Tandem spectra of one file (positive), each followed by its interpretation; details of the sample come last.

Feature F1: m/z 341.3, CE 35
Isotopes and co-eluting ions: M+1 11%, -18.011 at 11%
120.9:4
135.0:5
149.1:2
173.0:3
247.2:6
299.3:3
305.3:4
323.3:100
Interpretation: Ion formula probably C23H33O2+. This spectrum alone may not be enough to confirm it. Eluted at 87.4 min.

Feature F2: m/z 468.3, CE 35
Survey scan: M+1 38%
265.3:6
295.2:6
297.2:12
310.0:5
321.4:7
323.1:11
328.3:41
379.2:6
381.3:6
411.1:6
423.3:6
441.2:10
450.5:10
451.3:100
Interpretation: Ion formula probably C22H47NO7P+. This spectrum alone may not be enough to confirm it. Eluted at 87.4 min.

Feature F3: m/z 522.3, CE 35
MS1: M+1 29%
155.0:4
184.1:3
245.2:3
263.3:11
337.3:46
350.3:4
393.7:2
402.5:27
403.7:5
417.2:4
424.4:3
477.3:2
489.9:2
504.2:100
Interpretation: Ion formula probably C24H45NO9P+. This spectrum alone may not be enough to confirm it. Eluted at 87.5 min.

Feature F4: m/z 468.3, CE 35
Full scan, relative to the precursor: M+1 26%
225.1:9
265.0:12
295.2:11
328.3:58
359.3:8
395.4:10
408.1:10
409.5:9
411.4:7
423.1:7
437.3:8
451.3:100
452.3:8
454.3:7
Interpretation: Ion formula probably C22H47NO7P+. This spectrum alone may not be enough to confirm it. Eluted at 87.5 min.

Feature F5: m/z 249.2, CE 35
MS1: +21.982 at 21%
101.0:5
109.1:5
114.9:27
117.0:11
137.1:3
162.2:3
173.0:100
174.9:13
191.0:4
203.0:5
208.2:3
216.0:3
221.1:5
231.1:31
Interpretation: Ion formula probably C13H29O4+. This spectrum alone may not be enough to confirm it. Eluted at 87.6 min.

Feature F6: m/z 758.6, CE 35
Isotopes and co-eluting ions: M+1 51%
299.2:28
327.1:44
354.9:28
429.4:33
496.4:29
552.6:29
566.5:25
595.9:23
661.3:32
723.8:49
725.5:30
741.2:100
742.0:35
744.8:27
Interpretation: Ion formula probably C42H81NO8P+. This spectrum alone may not be enough to confirm it. Eluted at 87.6 min.

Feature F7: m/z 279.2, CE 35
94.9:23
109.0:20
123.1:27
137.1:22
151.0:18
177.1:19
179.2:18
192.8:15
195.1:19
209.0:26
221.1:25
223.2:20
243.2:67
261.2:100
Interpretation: Ion formula probably C18H31O2+. This spectrum alone may not be enough to confirm it. Eluted at 87.7 min.

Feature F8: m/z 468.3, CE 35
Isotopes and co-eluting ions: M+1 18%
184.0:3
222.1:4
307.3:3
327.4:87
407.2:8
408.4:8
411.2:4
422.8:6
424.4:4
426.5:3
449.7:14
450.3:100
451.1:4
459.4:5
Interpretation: Ion formula probably C22H47NO7P+. This spectrum alone may not be enough to confirm it. Eluted at 87.7 min.

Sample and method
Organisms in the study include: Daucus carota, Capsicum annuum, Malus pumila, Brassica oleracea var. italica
Mass spectrometer: LTQ-FT (Thermo Fisher Scientific)
This injection: organism: Citrus unshiu; isolate: KDRI2022_SE62_KP010; tissue: peeled fruit
Project: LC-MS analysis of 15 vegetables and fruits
